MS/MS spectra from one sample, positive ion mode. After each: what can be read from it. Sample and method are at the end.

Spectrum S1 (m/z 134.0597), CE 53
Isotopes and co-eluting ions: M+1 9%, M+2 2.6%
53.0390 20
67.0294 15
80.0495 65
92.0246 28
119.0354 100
Best ion formula, uncertain: C8H8NO+. Eluted at 290 s.

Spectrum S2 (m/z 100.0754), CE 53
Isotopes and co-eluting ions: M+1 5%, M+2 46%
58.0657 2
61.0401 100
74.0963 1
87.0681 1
Best ion formula, uncertain: C5H10NO+. Much of the strong signal is not assigned to this ion. Eluted at 293 s.

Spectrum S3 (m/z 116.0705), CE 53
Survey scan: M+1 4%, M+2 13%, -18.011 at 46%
55.0546 29 C4H7+
58.0656 51 C3H8N+
59.0735 23
72.0810 100 C4H10N+
105.9001 13
C5H10NO2+; most likely C5H9NO2 as [M+H]+. No structure assigned. (p = 0.82). Eluted at 337 s.

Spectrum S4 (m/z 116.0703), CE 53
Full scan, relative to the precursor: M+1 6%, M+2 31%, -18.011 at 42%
55.0547 42 C4H7+
58.0656 74 C3H8N+
59.0733 19
72.0811 100 C4H10N+
91.9495 22
95.0495 24
107.9460 18
C5H10NO2+; most likely C5H9NO2 as [M+H]+. No structure assigned. (p = 0.83). Eluted at 291 s.

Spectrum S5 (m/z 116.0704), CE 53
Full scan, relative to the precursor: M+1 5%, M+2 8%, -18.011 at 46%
55.0546 52 C4H7+
58.0655 80 C3H8N+
59.0735 39
72.0809 100 C4H10N+
104.0278 19
C5H10NO2+; most likely C5H9NO2 as [M+H]+. No structure assigned. (p = 0.82). Eluted at 313 s.

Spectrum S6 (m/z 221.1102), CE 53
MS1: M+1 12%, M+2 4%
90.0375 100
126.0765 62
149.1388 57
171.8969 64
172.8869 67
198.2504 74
[M+H]+ of C12H16N2S; best candidate, uncertain: Xylazine, Cc1cccc(C)c1NC1=NCCCS1. Much of the strong signal is not assigned to this ion. Eluted at 320 s.

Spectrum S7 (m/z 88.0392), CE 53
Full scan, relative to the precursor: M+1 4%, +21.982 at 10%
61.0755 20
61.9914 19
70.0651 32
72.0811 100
Best ion formula, uncertain: C3H6NO2+. Much of the strong signal is not assigned to this ion. Eluted at 316 s.

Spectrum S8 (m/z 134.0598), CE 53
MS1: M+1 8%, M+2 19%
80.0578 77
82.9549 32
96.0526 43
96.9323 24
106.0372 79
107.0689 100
Best ion formula, uncertain: C8H8NO+. A better scan would help confirm this. Much of the strong signal is not assigned to this ion. Eluted at 293 s.

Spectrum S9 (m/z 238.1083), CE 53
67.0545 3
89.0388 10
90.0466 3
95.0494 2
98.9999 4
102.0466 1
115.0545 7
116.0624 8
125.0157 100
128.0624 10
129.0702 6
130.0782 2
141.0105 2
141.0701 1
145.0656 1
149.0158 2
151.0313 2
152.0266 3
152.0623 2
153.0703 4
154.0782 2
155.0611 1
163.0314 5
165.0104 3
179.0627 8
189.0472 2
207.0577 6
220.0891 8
The ion is C12H17N2OS+. The selected precursor is its M+1 isotope peak. The spectrum may be mixed. Eluted at 294 s.

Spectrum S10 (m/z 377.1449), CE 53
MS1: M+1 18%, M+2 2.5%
50.0510 62
69.0340 77 C4H5O+
103.0546 89 C8H7+
104.0578 92
243.0881 100
244.0901 75
[M+H]+ of C17H20N4O6; best candidate, uncertain: Riboflavin, Cc1cc2nc3c(=O)[nH]c(=O)nc-3n(CC(O)C(O)C(O)CO)c2cc1C. Class: Pteridines and derivatives. (p = 0.64). Eluted at 317 s.
Possible structures for C17H20N4O6 [M+H]+ (probability): Riboflavin, Cc1cc2nc3c(=O)[nH]c(=O)nc-3n(CC(O)C(O)C(O)CO)c2cc1C: 0.64 | Cc1ccc2c(nc3c(=O)[nH]c(=O)nc-3n2CC(O)C(O)C(O)CO)c1C: 0.07 | other: 0.29

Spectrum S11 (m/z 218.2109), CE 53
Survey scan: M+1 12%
57.0704 11 C4H9+
65.8932 5
70.0653 28 C4H8N+
71.0859 6 C5H11+
88.0759 15 C4H10NO+
91.9498 9
106.0865 15 C4H12NO2+
200.2014 18 C12H26NO+
204.1454 8
218.2119 100 C12H28NO2+ (precursor)
[M+H]+ of C12H27NO2; best candidate, uncertain: 2-[2-hydroxyethyl(octyl)amino]ethanol, CCCCCCCCN(CCO)CCO. Class: Organonitrogen compounds. (p = 0.57). Eluted at 290 s.
Possible structures (probability): 2-[2-hydroxyethyl(octyl)amino]ethanol, CCCCCCCCN(CCO)CCO as [M+H]+: 0.57 | Dodecanoic acid, CCCCCCCCCCCC(=O)O as [M+NH4]+: 0.07 | other: 0.36

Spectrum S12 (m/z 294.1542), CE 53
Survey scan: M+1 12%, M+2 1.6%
60.0449 28 C2H6NO+
69.0701 40 C5H9+
70.0735 64
86.0966 100 C5H12N+
87.1004 49
128.1070 33 C7H14NO+
129.1106 38
132.1023 34 C6H14NO2+
149.0234 32 C8H5O3+
277.1504 54
Best ion formula, uncertain: C12H24NO7+. (p = 0.73). Eluted at 337 s.

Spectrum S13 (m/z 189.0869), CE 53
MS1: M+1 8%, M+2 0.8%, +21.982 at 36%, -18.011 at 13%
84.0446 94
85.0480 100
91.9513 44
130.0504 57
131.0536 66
The ion is C7H13N2O4+. Much of the strong signal is not assigned to this ion. Eluted at 317 s.

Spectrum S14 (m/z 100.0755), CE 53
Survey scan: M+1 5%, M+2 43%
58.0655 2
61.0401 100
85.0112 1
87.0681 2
Best ion formula, uncertain: C5H10NO+. A better scan would help confirm this. Much of the strong signal is not assigned to this ion. Eluted at 316 s.

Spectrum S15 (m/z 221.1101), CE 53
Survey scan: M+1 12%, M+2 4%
58.0656 35 C3H8N+
62.0062 41 CH4NS+
71.9904 100 C2H2NS+
72.9939 34
90.0375 98 C3H8NS+
90.8676 28
90.9801 31
105.0705 30 C8H9+ from *c1c(C)cccc1C
106.0728 35
126.9456 29
[M+H]+ of C12H16N2S, probably Xylazine, Cc1cccc(C)c1NC1=NCCCS1. Class: Benzene and substituted derivatives. (p = 0.85). Eluted at 290 s.
Possible structures for C12H16N2S [M+H]+ (probability): Xylazine, Cc1cccc(C)c1NC1=NCCCS1: 0.85 | other: 0.15

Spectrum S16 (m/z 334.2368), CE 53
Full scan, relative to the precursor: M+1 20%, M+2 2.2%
55.0546 8 C4H7+
70.0654 33 C4H8N+
79.0546 10 C6H7+
82.8707 10
83.1187 8
91.0546 26 C7H7+
93.0702 11 C7H9+
105.0701 20 C8H9+
116.0708 17 C5H10NO2+
120.0893 12
133.1019 12 C10H13+
204.1474 30
219.1746 43 C15H23O+
220.1784 100
312.3456 15
C20H32NO3+; most likely C20H31NO3 as [M+H]+. No structure assigned. (p = 0.75). Eluted at 297 s.
Possible structures for C20H31NO3 [M+H]+ (probability): CC(C)(C)c1cc(CN2CCCC2C(=O)O)cc(C(C)(C)C)c1O (in silico): 0.16 | other: 0.84

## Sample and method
Organism: Rattus norvegicus
MS platform: Thermo Q Exactive Orbitrap
Dose: 15 mg/kg/day
Treatment: fluoxetine
Health: control (group housed)
Material: serum
Time: 3 weeks treatment
Run details: group: Control
Data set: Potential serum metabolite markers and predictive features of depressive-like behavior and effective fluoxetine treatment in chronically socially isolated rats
